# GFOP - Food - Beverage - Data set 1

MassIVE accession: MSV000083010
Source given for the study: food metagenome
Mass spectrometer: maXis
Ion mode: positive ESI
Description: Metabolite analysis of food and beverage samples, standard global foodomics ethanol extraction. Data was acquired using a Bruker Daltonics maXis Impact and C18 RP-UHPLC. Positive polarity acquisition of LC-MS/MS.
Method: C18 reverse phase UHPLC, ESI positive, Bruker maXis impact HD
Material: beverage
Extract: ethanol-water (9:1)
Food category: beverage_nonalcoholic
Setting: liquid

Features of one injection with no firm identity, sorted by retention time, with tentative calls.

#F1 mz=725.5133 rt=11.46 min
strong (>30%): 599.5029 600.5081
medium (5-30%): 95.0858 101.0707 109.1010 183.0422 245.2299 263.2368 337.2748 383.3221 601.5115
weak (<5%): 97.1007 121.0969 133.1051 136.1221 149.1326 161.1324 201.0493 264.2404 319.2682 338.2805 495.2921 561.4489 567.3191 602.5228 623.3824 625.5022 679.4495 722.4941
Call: Likely formula C41H73O8P ([M+H]+, ion C41H74O8P+).
Possible structures for C41H73O8P [M+H]+ (probability): CCCCCC=CCC=CCCCCCCCC(=O)OCC(COP(=O)(O)OCC)OC(=O)CCCCCCCC=CCC=CCCCCC, p=30%; CCC=CCC=CCC=CCCCCCCCCCC(=O)OC(COC(=O)CCCCCCCC=CCCCCCC)COP(=O)(O)OCC, p=9%; other, p=61%
Fragment ions: 95.0858 = C7H11+; 109.1010 = C8H13+; 183.0422 = C5H12O5P+; 263.2368 = C18H31O+; 599.5029 = C39H67O4+

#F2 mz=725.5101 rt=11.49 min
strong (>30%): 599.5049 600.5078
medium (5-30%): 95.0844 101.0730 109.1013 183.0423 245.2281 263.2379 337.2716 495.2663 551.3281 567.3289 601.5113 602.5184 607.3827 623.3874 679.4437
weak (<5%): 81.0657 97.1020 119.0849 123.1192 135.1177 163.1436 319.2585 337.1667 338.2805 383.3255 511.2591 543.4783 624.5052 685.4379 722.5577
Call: Ion formula C39H75NaO8P+; adduct and structure open. A better scan would help confirm this.

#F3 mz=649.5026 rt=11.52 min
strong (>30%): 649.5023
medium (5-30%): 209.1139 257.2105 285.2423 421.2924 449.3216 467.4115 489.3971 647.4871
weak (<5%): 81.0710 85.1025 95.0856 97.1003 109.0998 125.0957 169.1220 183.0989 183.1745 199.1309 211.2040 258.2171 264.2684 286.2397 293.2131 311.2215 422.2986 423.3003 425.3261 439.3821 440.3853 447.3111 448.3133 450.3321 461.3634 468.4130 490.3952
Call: Small ions: 169.1220 C10H17O2+, 95.0856 C7H11+.

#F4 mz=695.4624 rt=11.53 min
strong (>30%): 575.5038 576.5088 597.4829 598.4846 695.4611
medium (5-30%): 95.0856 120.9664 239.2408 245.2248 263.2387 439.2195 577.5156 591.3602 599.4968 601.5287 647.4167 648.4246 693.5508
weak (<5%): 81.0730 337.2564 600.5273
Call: Losses from the precursor: H3PO4 to 597.4829. Small ions: 95.0856 C7H11+.

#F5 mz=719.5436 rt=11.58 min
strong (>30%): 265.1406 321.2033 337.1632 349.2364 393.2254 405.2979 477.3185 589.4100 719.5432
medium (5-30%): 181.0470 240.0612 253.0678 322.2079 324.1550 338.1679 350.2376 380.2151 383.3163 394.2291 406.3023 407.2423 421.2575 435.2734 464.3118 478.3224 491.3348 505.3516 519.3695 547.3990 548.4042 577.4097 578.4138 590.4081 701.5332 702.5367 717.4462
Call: Losses from the precursor: H2O to 701.5332.

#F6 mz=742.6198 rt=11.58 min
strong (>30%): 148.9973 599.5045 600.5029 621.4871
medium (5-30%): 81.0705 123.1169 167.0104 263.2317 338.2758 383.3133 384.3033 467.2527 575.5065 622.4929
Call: Small ions: 123.1169 C9H15+, 81.0705 C6H9+.

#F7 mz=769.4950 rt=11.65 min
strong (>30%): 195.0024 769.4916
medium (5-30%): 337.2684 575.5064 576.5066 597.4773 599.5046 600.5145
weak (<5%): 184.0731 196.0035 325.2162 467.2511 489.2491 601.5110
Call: Best ion formula, uncertain: C40H75NaO10P+.
Fragment ions: 195.0024 = C3H9NaO6P+; 325.2162 = C22H29O2+; 599.5046 = C39H67O4+; 769.4916 = C40H75NaO10P+ (precursor)

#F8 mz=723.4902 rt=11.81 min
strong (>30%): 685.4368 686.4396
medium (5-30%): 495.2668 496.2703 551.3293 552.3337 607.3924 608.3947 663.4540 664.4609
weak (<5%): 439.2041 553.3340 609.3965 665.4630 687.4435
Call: Ion formula C39H73NaO8P+; adduct and structure open. A better scan would help confirm this. Much of the strong signal is not assigned to this ion.

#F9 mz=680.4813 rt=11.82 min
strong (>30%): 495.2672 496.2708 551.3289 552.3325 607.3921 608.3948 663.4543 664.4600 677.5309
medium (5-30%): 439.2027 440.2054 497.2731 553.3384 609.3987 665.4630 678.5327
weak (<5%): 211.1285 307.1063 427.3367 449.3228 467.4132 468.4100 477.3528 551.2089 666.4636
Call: [M+NH4]+ of C42H63O4P, probably Tris(2,4-di-tert-butylphenyl)phosphate, CC(C)(C)c1ccc(OP(=O)(Oc2ccc(C(C)(C)C)cc2C(C)(C)C)Oc2ccc(C(C)(C)C)cc2C(C)(C)C)c(C(C)(C)C)c1.
Possible structures for C42H63O4P [M+NH4]+ (probability): Tris(2,4-di-tert-butylphenyl)phosphate, CC(C)(C)c1ccc(OP(=O)(Oc2ccc(C(C)(C)C)cc2C(C)(C)C)Oc2ccc(C(C)(C)C)cc2C(C)(C)C)c(C(C)(C)C)c1, p=83%; other, p=17%
Fragment ions: 439.2027 = C26H32O4P+; 495.2672 = C30H40O4P+; 551.3289 = C34H48O4P+; 607.3921 = C38H56O4P+ (loss of C4H11N); 663.4543 = C42H64O4P+ (loss of NH3)

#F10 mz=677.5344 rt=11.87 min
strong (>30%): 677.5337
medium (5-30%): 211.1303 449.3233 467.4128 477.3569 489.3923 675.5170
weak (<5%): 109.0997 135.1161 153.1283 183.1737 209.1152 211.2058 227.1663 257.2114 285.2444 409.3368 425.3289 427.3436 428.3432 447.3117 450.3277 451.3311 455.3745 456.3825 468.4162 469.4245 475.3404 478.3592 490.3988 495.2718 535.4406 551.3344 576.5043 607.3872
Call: Best ion formula, uncertain: C39H74NaO7+.

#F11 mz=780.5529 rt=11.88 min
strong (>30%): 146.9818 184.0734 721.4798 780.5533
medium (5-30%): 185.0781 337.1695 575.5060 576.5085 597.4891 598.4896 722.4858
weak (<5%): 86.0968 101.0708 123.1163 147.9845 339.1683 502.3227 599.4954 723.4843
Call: Best ion formula, uncertain: C42H80NNaO8P+.
Fragment ions: 146.9818 = C2H5NaO4P+; 575.5060 = C40H65NO+•; 597.4891 = C39H65O4+; 721.4798 = C39H71NaO8P+ (loss of C3H9N); 780.5533 = C42H80NNaO8P+ (precursor)

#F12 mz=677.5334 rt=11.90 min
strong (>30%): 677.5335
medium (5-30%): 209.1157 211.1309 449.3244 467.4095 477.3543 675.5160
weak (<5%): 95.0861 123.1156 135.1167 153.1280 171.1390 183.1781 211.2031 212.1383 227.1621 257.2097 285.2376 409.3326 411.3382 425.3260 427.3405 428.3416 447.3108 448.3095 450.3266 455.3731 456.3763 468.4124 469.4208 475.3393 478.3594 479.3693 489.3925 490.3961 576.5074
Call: Ion formula C39H74NaO7+; adduct and structure open. A better scan would help confirm this.
Fragment ions: 123.1156 = C9H15+; 135.1167 = C10H15+; 153.1280 = C10H17O+; 209.1157 = C12H17O3+; 211.1309 = C10H20NaO3+; 227.1621 = C11H24NaO3+; 257.2097 = C15H29O3+; 449.3244 = C25H46NaO5+; 455.3731 = C27H51O5+; 467.4095 = C29H55O4+; 475.3393 = C27H48NaO5+; 477.3543 = C27H50NaO5+; 489.3925 = C29H54NaO4+; 677.5335 = C39H74NaO7+ (precursor)

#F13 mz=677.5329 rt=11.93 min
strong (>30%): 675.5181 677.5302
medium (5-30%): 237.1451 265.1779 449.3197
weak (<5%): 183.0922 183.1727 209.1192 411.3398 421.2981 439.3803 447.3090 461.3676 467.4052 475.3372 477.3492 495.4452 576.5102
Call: Best ion formula, uncertain: C39H74NaO7+.

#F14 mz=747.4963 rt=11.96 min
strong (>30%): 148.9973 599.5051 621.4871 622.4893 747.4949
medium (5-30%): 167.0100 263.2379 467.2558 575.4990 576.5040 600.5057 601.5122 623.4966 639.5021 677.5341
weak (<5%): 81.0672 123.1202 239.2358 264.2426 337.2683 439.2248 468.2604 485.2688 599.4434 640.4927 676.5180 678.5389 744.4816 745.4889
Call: [M+Na]+ of C41H73O8P; a weak lead is CCCCCC=CCC=CCCCCCCCC(=O)OCC(COP(=O)(O)OCC)OC(=O)CCCCCCCC=CCC=CCCCCC or something close to it.
Possible structures for C41H73O8P [M+Na]+ (probability): CCCCCC=CCC=CCCCCCCCC(=O)OCC(COP(=O)(O)OCC)OC(=O)CCCCCCCC=CCC=CCCCCC, p=52%; CCCC=CCC=CCCCCCCCC(=O)OCC(COP(=O)(O)OCC)OC(=O)CCCCCCCCCC=CCC=CCCCCC, p=7%; CCCCC=CCC=CCCCCCCCC(=O)OCC(COP(=O)(O)OCC)OC(=O)CCCCCCCC=CCC=CCCCCCC, p=3%; other, p=38%
Fragment ions: 148.9973 = C2H7NaO4P+; 467.2558 = C25H40O6P+; 575.4990 = C35H68NaO4+; 599.5051 = C39H67O4+; 623.4966 = C39H68NaO4+

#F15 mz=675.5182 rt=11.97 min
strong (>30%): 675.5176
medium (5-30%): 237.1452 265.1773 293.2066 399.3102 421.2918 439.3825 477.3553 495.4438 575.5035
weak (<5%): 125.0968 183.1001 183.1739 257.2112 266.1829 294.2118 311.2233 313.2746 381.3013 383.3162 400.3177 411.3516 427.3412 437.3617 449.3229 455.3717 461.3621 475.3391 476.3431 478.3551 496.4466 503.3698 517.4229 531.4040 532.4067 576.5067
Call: Best ion formula, uncertain: C39H72NaO7+.
Fragment ions: 125.0968 = C8H13O+; 183.1739 = C12H23O+; 237.1452 = C12H22NaO3+; 257.2112 = C15H29O3+; 265.1773 = C14H26NaO3+; 293.2066 = C16H30NaO3+; 313.2746 = C19H37O3+; 383.3162 = C23H43O4+; 399.3102 = C23H43O5+; 427.3412 = C25H47O5+; 437.3617 = C27H49O4+; 461.3621 = C29H49O4+; 475.3391 = C27H48NaO5+; 503.3698 = C29H52NaO5+; 575.5035 = C37H67O4+; 675.5176 = C39H72NaO7+ (precursor)

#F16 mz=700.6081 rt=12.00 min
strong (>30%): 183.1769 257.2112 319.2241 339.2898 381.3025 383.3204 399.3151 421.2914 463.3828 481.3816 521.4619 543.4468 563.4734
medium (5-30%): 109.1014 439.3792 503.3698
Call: Best ion formula, uncertain: C41H82NO7+.
